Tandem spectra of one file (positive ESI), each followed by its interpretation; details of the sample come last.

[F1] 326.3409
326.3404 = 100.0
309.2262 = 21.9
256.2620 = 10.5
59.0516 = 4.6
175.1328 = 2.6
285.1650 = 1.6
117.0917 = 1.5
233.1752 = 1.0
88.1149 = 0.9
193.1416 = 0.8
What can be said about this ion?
C21H44NO+; most likely C21H43NO as [M+H]+. No structure assigned. Retention 4.1 min.

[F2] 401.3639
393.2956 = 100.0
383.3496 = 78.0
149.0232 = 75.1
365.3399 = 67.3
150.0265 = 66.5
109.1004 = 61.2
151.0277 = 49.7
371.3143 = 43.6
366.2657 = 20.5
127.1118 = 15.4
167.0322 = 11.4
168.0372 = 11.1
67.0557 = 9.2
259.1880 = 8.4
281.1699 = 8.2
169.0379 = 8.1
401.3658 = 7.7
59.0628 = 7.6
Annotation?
C24H49O4+; most likely C24H48O4 as [M+H]+. No structure assigned. Retention 3.6 min.

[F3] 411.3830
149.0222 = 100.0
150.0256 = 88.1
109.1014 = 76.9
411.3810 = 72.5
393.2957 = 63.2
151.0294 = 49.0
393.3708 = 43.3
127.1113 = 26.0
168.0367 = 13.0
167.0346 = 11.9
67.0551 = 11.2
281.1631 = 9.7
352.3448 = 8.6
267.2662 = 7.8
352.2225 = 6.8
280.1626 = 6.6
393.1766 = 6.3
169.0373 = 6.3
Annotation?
C26H51O3+; most likely C26H50O3 as [M+H]+. No structure assigned. Retention 4.6 min.

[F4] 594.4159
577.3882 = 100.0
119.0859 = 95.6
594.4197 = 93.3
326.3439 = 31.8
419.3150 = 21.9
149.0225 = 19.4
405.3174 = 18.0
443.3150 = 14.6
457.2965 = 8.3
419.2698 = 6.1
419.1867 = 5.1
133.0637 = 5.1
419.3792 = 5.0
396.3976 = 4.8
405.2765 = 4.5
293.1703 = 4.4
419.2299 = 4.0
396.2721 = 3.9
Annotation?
Mass differences fit NH3 to 577.3882. By mass alone: 119.0859 C9H11+. Formula: undetermined. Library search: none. Retention 4.3 min.

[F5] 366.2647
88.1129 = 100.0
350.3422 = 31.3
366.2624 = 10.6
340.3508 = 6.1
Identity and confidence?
Tentative composition C21H36NO4+. Retention 4.4 min.
Candidates for C21H32O4 [M+NH4]+, with the chance of each: 11% CC(=O)C1(O)CCC2C3CCC4CC(O)CCC4(C)C3C(=O)CC21C; 89% not listed
Peaks: 88.1129: C5H14N+; 366.2624: C21H36NO4+ (precursor)

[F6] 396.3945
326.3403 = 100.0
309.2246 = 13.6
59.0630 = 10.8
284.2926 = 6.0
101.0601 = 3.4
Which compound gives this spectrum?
Tentative formulas, best first: C24H50N3O+ 0.13. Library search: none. Retention 4.3 min.

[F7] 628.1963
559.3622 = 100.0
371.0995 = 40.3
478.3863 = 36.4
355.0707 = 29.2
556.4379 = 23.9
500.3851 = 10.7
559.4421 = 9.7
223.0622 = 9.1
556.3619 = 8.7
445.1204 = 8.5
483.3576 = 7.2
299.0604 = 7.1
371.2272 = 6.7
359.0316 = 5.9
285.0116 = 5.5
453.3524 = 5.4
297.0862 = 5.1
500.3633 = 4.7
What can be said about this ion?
Likely siloxane background ion. A better scan would help confirm this. Retention 3.9 min.

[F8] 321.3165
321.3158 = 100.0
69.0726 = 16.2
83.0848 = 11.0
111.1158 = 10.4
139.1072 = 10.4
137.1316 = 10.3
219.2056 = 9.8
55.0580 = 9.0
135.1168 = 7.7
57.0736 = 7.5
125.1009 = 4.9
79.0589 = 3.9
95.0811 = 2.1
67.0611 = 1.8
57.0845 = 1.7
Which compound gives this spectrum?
By mass alone: 135.1168 C10H15+, 111.1158 C8H15+, 83.0848 C6H11+. Formula: undetermined. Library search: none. Retention 4.5 min.

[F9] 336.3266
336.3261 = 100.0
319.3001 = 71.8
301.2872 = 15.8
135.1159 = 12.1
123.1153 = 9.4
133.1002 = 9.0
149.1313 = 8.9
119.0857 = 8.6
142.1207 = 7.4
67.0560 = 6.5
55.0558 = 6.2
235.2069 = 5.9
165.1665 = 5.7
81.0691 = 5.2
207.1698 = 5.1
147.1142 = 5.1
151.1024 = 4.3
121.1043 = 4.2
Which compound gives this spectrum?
Tentative composition C22H42NO+. Retention 3.8 min.
Peaks: 81.0691: C6H9+; 119.0857: C9H11+; 133.1002: C10H13+; 135.1159: C10H15+; 149.1313: C11H17+ loss of C11H25NO; 235.2069: C16H27O+ loss of C6H15N; 301.2872: C22H37+ loss of H2O + NH3; 319.3001: C22H39O+ loss of NH3; 336.3261: C22H42NO+ (precursor)

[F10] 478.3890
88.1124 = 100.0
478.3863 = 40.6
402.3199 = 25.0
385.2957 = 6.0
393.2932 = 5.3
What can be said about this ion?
Tentative composition C29H52NO4+. Class: Steroids and steroid derivatives. Retention 3.9 min.
Peaks: 88.1124: C5H14N+; 478.3863: C29H52NO4+ (precursor)

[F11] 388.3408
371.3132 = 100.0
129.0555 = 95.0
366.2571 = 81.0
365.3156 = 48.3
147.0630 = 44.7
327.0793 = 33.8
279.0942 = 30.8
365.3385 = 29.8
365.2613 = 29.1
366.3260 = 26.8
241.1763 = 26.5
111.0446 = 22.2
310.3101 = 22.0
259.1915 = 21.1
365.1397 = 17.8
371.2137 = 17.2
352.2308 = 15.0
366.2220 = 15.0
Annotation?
Tentative composition C22H46NO4+. Some main peaks are unassigned, so the spectrum may be mixed. Retention 3.6 min.

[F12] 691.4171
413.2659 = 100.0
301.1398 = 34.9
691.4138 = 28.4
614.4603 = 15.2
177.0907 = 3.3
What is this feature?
Tentative composition C40H60NaO8+. Retention 3.9 min.
Peaks: 301.1398: C16H22NaO4+; 691.4138: C40H60NaO8+ (precursor)

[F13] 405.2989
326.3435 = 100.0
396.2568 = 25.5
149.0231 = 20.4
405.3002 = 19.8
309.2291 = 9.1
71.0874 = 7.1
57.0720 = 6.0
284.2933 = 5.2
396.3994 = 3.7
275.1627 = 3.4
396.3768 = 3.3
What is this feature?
Tentative composition C25H41O4+. A better scan would help confirm this. Some main peaks are unassigned, so the spectrum may be mixed. Retention 4.3 min.

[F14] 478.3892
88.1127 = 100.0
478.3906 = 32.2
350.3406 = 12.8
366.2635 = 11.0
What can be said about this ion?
Tentative composition C29H52NO4+. Class: Steroids and steroid derivatives. Retention 4.4 min.
Peaks: 88.1127: C5H14N+; 350.3406: C23H44NO+ loss of C6H8O3; 366.2635: C21H36NO4+ loss of C8H16; 478.3906: C29H52NO4+ (precursor)

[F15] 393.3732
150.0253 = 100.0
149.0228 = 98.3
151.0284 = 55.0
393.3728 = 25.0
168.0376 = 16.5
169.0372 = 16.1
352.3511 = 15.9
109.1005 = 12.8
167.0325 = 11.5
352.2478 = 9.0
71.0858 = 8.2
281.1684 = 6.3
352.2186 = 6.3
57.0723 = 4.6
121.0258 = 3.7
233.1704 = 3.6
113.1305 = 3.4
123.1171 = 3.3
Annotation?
Composition C26H49O2+; not identified further. Another ion of the same compound would help confirm this. Some main peaks are unassigned, so the spectrum may be mixed. Retention 4.6 min.

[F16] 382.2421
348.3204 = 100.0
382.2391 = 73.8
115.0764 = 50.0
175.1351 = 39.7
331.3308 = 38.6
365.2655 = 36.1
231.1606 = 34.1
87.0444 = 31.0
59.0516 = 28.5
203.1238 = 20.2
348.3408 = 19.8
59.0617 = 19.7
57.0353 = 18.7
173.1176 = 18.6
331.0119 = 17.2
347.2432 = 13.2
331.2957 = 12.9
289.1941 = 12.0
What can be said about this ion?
By mass alone: 173.1176 C9H17O3+, 87.0444 C4H7O2+. Formula: undetermined. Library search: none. Retention 3.9 min.

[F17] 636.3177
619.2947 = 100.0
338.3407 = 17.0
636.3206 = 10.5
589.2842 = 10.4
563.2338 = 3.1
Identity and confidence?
Tentative formulas, best first: C33H50NO9S+ 0.15. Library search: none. Retention 4.2 min.

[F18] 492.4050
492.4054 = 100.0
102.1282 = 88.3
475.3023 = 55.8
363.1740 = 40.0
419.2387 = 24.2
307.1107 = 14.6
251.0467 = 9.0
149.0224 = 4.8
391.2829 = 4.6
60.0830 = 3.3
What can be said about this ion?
Tentative composition C30H54NO4+. The call may need more than this one scan. Retention 3.8 min.

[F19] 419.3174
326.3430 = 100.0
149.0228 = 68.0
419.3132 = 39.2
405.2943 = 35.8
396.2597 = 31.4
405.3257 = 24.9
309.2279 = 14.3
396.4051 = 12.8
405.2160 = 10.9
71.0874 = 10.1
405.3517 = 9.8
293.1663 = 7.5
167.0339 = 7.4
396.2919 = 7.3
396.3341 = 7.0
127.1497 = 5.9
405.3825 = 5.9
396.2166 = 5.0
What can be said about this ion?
Composition C26H43O4+; not identified further. A better scan would help confirm this. Some main peaks are unassigned, so the spectrum may be mixed. Retention 4.3 min.

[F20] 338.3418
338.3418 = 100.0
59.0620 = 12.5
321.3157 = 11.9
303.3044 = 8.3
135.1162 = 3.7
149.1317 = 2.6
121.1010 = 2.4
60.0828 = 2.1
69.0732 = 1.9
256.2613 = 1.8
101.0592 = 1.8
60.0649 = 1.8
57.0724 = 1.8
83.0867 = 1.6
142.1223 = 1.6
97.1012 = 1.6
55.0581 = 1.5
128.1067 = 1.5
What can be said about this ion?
Composition C22H44NO+; not identified further. Retention 4.0 min.
Peaks: 97.1012: C7H13+; 121.1010: C9H13+; 128.1067: C7H14NO+; 135.1162: C10H15+; 142.1223: C8H16NO+ loss of C14H28; 149.1317: C11H17+ loss of C11H27NO; 303.3044: C22H39+ loss of H2O + NH3; 321.3157: C22H41O+ loss of NH3; 338.3418: C22H44NO+ (precursor)

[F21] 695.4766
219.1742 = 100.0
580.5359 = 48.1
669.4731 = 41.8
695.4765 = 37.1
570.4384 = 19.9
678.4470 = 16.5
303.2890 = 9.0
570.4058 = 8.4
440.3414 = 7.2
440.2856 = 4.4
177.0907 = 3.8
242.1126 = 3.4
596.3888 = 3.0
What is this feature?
Tentative composition C40H63N4O6+. Retention 4.1 min.
Peaks: 219.1742: C15H23O+; 303.2890: C18H39O3+; 570.4058: C37H52N3O2+ loss of C3H11NO4; 669.4731: C39H63N3O6+•; 678.4470: C40H60N3O6+ loss of NH3; 695.4765: C40H63N4O6+ (precursor)

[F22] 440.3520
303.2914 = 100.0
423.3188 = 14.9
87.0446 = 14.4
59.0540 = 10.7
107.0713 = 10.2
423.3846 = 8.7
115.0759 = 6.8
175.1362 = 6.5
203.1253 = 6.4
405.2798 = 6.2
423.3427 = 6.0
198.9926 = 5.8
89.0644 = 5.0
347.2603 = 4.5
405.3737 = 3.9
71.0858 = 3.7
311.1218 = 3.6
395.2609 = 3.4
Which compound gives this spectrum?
By mass alone: 115.0759 C6H11O2+, 87.0446 C4H7O2+. Tentative formulas, best first: C29H46NO2+ 0.31. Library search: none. Retention 4.0 min.

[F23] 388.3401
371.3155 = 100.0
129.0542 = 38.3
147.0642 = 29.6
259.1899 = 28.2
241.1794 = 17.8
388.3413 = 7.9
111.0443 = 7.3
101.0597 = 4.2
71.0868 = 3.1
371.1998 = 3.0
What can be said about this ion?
[M+NH4]+ of C22H42O4; best candidate, uncertain: Di(2-ethylhexyl) adipate, CCCCC(CC)COC(=O)CCCCC(=O)OCC(CC)CCCC. Class: Fatty Acyls. Retention 4.2 min.
Candidates for C22H42O4 [M+NH4]+, with the chance of each: 51% Di(2-ethylhexyl) adipate, CCCCC(CC)COC(=O)CCCCC(=O)OCC(CC)CCCC; 7% Dioctyl adipate, CCCCCCCCOC(=O)CCCCC(=O)OCCCCCCCC; 42% not listed
Peaks: 101.0597: C5H9O2+; 111.0443: C6H7O2+; 129.0542: C6H9O3+; 147.0642: C6H11O4+; 259.1899: C14H27O4+ loss of C8H19N; 371.3155: C22H43O4+ loss of NH3; 388.3413: C22H46NO4+ (precursor)

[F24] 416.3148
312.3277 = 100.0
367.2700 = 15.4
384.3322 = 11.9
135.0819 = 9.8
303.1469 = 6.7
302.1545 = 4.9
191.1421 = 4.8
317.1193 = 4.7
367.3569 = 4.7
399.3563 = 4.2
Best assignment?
Tentative composition C26H42NO3+. Retention 4.3 min.

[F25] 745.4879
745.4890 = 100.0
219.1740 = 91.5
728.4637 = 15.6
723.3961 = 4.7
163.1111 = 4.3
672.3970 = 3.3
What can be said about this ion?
[M+NH4]+ of C44H61N3O6; best candidate, uncertain: CC(C)(C)c1cc(Cn2c(=O)n(Cc3cc(C(C)(C)C)c(O)c(C(C)(C)C)c3)c(=O)n(Cc3cc(C(C)(C)C)c(O)c(C(C)(C)C)c3)c2=O)ccc1O. Class: Benzene and substituted derivatives. Retention 4.2 min.
Candidates for C44H61N3O6 [M+NH4]+, with the chance of each: 67% CC(C)(C)c1cc(Cn2c(=O)n(Cc3cc(C(C)(C)C)c(O)c(C(C)(C)C)c3)c(=O)n(Cc3cc(C(C)(C)C)c(O)c(C(C)(C)C)c3)c2=O)ccc1O; 33% not listed
Peaks: 163.1111: C11H15O+; 219.1740: C15H23O+; 728.4637: C44H62N3O6+ loss of NH3; 745.4890: C44H65N4O6+ (precursor)

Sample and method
Run type: pooled QC
Method: QTOF positive mode
Data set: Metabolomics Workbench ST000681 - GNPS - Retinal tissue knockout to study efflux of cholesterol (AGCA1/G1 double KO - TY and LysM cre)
